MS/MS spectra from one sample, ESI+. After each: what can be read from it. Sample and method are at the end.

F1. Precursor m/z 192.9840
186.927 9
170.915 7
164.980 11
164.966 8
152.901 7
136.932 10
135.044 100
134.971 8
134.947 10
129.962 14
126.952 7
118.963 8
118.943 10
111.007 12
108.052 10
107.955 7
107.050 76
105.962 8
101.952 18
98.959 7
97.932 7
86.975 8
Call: Reads as inorganic or metal-containing ion. Estimated probability 0.65. Elutes at 69 s.

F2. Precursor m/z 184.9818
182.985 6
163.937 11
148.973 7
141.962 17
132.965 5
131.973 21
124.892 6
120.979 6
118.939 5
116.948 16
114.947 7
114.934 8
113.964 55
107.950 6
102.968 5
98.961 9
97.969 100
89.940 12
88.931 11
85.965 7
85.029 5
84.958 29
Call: Reads as inorganic or metal-containing ion. Estimated probability 0.65. Elutes at 79 s.

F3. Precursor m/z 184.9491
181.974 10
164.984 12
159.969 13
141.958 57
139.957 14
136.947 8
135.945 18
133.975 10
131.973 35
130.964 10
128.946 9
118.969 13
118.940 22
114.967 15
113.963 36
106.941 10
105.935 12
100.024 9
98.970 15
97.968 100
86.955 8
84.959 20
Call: Reads as inorganic or metal-containing ion. Estimated probability 0.65. Elutes at 131 s.

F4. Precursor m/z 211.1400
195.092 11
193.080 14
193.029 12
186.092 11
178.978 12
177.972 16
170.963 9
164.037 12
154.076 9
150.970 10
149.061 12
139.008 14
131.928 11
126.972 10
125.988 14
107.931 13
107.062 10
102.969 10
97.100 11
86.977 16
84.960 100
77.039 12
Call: No annotation. Elutes at 181 s.

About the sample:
Instrument: maXis
Method: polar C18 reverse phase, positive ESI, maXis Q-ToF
Run type: blank
Dataset: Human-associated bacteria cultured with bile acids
